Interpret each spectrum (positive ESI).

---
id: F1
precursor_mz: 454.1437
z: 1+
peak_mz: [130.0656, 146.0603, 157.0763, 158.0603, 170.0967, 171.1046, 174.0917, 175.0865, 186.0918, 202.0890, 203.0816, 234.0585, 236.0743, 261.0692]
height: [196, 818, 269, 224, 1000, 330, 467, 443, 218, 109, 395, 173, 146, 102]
ion: ["C9H8N+", "C9H8NO+", "C10H9N2+", "C10H8NO+", null, null, null, null, "C12H12NO+", null, "C11H11N2O2+", "C12H12NO2S+", "C12H14NO2S+", null]
Result: Likely formula C23H23N3O5S ([M+H]+, ion C23H24N3O5S+). Estimated probability 0.87. tR 939 s.
Candidates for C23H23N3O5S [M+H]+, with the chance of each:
  CN(C)c1cccc2c(S(=O)(=O)NC(Cc3c[nH]c4ccc(O)cc34)C(=O)O)cccc12 (in silico), p=11%
  not listed, p=89%

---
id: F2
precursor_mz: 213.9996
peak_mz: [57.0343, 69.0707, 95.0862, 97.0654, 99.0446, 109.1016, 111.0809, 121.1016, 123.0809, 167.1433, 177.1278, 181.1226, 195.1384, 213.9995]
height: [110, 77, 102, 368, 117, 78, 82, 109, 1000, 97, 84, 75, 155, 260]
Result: No annotation. tR 940 s.

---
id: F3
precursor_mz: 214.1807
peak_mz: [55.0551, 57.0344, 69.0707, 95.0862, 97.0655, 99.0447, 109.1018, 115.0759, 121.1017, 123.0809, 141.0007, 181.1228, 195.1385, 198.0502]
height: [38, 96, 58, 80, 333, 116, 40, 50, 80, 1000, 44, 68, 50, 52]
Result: Likely formula C12H20O2 ([M+NH4]+, ion C12H24NO2+). Some main peaks are unassigned, so the spectrum may be mixed. tR 940 s.

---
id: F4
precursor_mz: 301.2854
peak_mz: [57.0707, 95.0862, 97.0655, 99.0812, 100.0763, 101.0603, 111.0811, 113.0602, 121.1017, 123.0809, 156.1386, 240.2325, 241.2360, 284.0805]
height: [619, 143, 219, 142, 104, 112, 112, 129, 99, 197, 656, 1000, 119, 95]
ion: ["C4H9+", "C7H11+", "C6H9O+", "C6H11O+", "C5H10NO+", "C5H9O2+", "C7H11O+", "C6H9O2+", "C9H13+", "C8H11O+", "C9H18NO+", "C15H30NO+", null, null]
Result: Tentative composition C17H37N2O2+. Estimated probability 0.81. tR 941 s.
Candidates, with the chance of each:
  lauramidopropyl dimethylamine oxide, CCCCCCCCCCCC(=O)NCCC[N+](C)(C)[O-] as [M+H]+, p=38%
  3-(dodecanoylamino)propyl-hydroxy-dimethylazanium, CCCCCCCCCCCC(=O)NCCC[N+](C)(C)O as [M]+, p=3%
  not listed, p=59%

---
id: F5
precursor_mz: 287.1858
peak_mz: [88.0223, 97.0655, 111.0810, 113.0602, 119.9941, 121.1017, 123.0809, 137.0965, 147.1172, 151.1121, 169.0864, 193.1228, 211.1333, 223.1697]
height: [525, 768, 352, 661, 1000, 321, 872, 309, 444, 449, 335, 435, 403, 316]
ion: [null, "C6H9O+", "C7H11O+", "C6H9O2+", null, "C9H13+", "C8H11O+", "C9H13O+", "C11H15+", "C10H15O+", "C9H13O3+", "C12H17O2+", "C12H19O3+", "C14H23O2+"]
Result: Tentative composition C15H27O5+. Estimated probability 0.61. tR 941 s.

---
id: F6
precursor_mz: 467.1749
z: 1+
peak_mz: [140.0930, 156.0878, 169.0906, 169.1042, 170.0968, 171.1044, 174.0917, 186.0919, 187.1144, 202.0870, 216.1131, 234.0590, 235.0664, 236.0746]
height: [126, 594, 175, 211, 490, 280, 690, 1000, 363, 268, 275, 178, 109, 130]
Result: No confident match or formula. tR 942 s.

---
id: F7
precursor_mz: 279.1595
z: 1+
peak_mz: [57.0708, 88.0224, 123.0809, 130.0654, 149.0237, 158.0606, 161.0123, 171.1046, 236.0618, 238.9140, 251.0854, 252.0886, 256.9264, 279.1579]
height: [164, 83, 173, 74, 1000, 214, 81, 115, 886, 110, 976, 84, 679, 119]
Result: Likely formula C16H22O4 ([M+H]+, ion C16H23O4+). Some main peaks are unassigned, so the spectrum may be mixed. tR 942 s.

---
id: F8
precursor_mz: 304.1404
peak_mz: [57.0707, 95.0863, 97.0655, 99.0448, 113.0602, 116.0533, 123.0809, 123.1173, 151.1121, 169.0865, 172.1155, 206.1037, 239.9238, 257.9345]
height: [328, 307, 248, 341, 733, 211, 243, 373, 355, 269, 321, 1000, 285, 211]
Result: Low-mass fragments fit 123.0809 C8H11O+, 113.0602 C6H9O2+, 99.0448 C5H7O2+, 97.0655 C6H9O+, 95.0863 C7H11+, 57.0707 C4H9+. Ranked ion formulas (unconfirmed): C13H22NO7+ (score 0.26, explains 74%); C14H26NO2S2+ (score 0.13, explains 77%). tR 942 s.

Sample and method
Source given for the study: environmental samples
Method: amino acid targeted analysis
Material: fracking fluid
Project: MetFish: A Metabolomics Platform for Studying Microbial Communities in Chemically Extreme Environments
